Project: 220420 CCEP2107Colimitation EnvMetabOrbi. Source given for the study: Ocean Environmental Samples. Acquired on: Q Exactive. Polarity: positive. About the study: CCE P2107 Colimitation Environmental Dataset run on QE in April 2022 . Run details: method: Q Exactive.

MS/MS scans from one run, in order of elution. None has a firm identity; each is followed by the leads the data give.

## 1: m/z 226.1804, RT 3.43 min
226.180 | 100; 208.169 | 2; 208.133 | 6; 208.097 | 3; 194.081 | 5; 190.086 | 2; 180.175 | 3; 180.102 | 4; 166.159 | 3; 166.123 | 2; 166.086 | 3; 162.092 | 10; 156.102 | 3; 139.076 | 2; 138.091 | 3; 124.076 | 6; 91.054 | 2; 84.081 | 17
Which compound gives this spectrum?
Likely formula C13H23NO2 ([M+H]+, ion C13H24NO2+).
Assigned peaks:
226.180 = C13H24NO2+ precursor
208.169 = C13H22NO+ loss of H2O
180.175 = C12H22N+ loss of CH2O2
166.159 = C11H20N+ loss of C2H4O2
166.123 = C10H16NO+ loss of C3H8O
156.102 = C8H14NO2+ loss of C5H10
139.076 = C8H11O2+ loss of C5H13N
138.091 = C8H12NO+ loss of C5H12O
124.076 = C7H10NO+
91.054 = C7H7+
84.081 = C5H10N+

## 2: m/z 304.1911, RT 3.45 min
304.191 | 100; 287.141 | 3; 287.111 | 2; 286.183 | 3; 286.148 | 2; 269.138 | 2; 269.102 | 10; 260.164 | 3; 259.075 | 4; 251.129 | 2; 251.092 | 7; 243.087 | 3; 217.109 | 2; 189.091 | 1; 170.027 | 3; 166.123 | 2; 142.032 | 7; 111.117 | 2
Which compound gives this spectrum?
Ion formula probably C18H26NO3+.

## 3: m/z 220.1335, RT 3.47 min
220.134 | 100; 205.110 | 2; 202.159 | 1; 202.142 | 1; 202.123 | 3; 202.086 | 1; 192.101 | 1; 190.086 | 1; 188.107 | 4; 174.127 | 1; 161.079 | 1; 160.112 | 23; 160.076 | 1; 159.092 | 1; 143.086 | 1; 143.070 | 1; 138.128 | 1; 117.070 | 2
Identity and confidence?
Likely formula C13H17NO2 ([M+H]+, ion C13H18NO2+).
Assigned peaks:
220.134 = C13H18NO2+ precursor
202.123 = C13H16NO+ loss of H2O
188.107 = C12H14NO+ loss of CH4O
160.112 = C11H14N+ loss of C2H4O2
160.076 = C10H10NO+ loss of C3H8O
138.128 = C9H16N+ loss of C4H2O2
117.070 = C9H9+

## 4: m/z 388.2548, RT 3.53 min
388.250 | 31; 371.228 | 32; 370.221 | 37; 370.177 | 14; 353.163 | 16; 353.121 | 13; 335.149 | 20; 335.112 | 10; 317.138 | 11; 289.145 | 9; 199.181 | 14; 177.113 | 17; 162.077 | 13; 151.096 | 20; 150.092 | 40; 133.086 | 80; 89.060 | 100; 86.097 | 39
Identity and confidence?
Ion formula probably C16H38NO9+.
Assigned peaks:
388.250 = C16H38NO9+ precursor
371.228 = C16H35O9+ loss of NH3
177.113 = C8H17O4+
162.077 = C6H12NO4+
150.092 = C9H12NO+
89.060 = C4H9O2+

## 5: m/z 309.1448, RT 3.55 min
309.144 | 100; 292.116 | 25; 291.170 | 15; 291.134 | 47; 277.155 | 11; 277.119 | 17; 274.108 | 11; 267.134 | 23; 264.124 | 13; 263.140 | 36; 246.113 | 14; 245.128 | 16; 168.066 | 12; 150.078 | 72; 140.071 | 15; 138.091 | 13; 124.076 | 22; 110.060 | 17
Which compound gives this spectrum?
The ion is C15H21N2O5+. This scan alone may not settle the call.
Assigned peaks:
309.144 = C15H21N2O5+ precursor
291.134 = C15H19N2O4+ loss of H2O
277.119 = C14H17N2O4+ loss of CH4O
274.108 = C15H16NO4+ loss of H2O + NH3
267.134 = C13H19N2O4+ loss of C2H2O
264.124 = C14H18NO4+ loss of CH3NO
263.140 = C14H19N2O3+ loss of CH2O2
246.113 = C14H16NO3+ loss of CH5NO2
245.128 = C14H17N2O2+ loss of CH2O2 + H2O
168.066 = C8H10NO3+
140.071 = C7H10NO2+
138.091 = C8H12NO+
124.076 = C7H10NO+
110.060 = C6H8NO+

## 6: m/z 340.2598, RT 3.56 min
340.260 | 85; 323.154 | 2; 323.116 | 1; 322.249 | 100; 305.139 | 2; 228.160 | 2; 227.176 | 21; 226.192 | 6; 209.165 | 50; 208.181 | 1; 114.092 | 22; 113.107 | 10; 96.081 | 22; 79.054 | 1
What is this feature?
[M+H]+ of C18H33N3O3, probably O=C1CCCCCNC(=O)CCCCCNC(=O)CCCCCN1. Likely class: Lactams.
Chance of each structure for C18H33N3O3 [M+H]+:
75% O=C1CCCCCNC(=O)CCCCCNC(=O)CCCCCN1
25% something else
Assigned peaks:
340.260 = C18H34N3O3+ precursor
322.249 = C18H32N3O2+ loss of H2O
227.176 = C12H23N2O2+
226.192 = C12H24N3O+
209.165 = C12H21N2O+
114.092 = C6H12NO+
113.107 = C6H13N2+
96.081 = C6H10N+

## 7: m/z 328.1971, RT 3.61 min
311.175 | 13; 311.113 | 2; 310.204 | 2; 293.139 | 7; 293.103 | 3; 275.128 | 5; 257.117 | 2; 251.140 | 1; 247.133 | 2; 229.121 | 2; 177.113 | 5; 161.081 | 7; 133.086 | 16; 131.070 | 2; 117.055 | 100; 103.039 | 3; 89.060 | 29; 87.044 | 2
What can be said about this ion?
[M+NH4]+ of C13H26O8; a weak lead is COC(=O)COCCOCCOCCOCCOCCO or something close to it.
Chance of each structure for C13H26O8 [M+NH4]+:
24% COC(=O)COCCOCCOCCOCCOCCO
76% something else
Assigned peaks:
177.113 = C8H17O4+
161.081 = C7H13O4+
117.055 = C5H9O3+
89.060 = C4H9O2+

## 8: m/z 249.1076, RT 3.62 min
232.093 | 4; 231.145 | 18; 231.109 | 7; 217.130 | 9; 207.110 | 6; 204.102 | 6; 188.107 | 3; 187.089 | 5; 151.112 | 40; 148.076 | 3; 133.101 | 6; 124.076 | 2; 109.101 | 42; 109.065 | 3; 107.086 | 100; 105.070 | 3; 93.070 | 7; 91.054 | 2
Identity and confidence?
Low-mass fragments fit 109.101 C8H13+, 107.086 C8H11+, 93.070 C7H9+. Tentative formulas, best first: C12H22ClOS+ (61% of fragment height). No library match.

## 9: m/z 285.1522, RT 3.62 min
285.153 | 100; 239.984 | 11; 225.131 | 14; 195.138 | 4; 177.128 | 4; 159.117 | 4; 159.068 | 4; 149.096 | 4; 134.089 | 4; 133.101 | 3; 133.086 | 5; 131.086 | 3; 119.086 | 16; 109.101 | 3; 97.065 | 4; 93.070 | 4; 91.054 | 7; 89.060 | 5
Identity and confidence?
Ion formula probably C15H25O3S+.
Assigned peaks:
285.153 = C15H25O3S+ precursor
225.131 = C13H21OS+ loss of C2H4O2
195.138 = C12H19O2+ loss of C3H6OS
177.128 = C12H17O+
159.117 = C12H15+
149.096 = C10H13O+
131.086 = C10H11+
119.086 = C9H11+
109.101 = C8H13+
97.065 = C6H9O+
93.070 = C7H9+
91.054 = C7H7+

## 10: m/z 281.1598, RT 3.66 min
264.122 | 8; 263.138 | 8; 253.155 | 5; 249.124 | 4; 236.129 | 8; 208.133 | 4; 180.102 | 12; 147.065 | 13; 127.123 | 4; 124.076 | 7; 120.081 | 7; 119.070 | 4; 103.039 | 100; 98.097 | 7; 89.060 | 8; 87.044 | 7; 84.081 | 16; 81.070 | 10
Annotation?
Low-mass fragments fit 147.065 C6H11O4+, 124.076 C7H10NO+, 120.081 C8H10N+, 103.039 C4H7O3+, 98.097 C6H12N+, 89.060 C4H9O2+, 87.044 C4H7O2+, 84.081 C5H10N+, 81.070 C6H9+. Often a marker: 84.081 (lysine or pipecolate immonium); isomers are possible. No confident formula. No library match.

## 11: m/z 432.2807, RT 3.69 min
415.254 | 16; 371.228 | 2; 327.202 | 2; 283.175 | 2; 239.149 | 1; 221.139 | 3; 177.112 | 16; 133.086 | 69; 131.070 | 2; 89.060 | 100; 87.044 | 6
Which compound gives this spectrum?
[M+NH4]+ of C18H38O10, probably Nonaethylene glycol, OCCOCCOCCOCCOCCOCCOCCOCCOCCO. Likely class: Organooxygen compounds.
Chance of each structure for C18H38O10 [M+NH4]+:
88% Nonaethylene glycol, OCCOCCOCCOCCOCCOCCOCCOCCOCCO
12% something else
Assigned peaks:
415.254 = C18H39O10+ loss of NH3
177.112 = C8H17O4+ (piece *CCOCCOCCOCCO)
89.060 = C4H9O2+ (piece *CCOCCO)
87.044 = C4H7O2+

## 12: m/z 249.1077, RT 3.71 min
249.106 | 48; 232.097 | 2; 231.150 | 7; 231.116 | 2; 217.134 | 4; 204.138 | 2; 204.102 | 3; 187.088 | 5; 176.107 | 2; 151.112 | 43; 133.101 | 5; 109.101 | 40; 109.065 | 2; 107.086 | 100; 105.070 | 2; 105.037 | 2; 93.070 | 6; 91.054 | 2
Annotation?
Low-mass fragments fit 109.101 C8H13+, 107.086 C8H11+, 93.070 C7H9+. No confident formula. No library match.

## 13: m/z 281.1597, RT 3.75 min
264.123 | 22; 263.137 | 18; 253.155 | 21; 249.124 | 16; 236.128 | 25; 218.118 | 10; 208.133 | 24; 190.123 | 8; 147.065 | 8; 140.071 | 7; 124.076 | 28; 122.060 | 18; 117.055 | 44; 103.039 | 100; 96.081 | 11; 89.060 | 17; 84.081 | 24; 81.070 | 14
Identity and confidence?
Low-mass fragments fit 147.065 C6H11O4+, 140.071 C7H10NO2+, 124.076 C7H10NO+, 122.060 C7H8NO+, 117.055 C5H9O3+, 103.039 C4H7O3+, 96.081 C6H10N+, 89.060 C4H9O2+, 84.081 C5H10N+, 81.070 C6H9+. Often a marker: 89.060 (polyethylene glycol unit), 84.081 (lysine or pipecolate immonium); isomers are possible. No confident formula. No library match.

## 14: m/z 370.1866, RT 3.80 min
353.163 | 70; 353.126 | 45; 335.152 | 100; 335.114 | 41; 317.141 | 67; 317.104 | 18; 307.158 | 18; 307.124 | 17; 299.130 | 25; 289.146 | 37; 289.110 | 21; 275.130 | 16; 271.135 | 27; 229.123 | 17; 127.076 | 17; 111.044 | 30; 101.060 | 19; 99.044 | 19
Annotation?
The ion is C18H28NO7+. This scan alone may not settle the call.

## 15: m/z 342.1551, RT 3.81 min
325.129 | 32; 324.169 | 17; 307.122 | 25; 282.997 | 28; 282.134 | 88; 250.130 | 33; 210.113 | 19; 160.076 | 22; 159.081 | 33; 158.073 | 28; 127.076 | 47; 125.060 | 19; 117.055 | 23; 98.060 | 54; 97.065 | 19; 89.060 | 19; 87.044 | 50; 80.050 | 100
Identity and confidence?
The ion is C16H24NO7+. This scan alone may not settle the call.
Assigned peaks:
325.129 = C16H21O7+ loss of NH3
282.134 = C14H20NO5+ loss of C2H4O2
210.113 = C11H16NO3+
160.076 = C10H10NO+
159.081 = C11H11O+
158.073 = C11H10O+•
127.076 = C7H11O2+
125.060 = C7H9O2+
117.055 = C5H9O3+
97.065 = C6H9O+
89.060 = C4H9O2+
87.044 = C4H7O2+
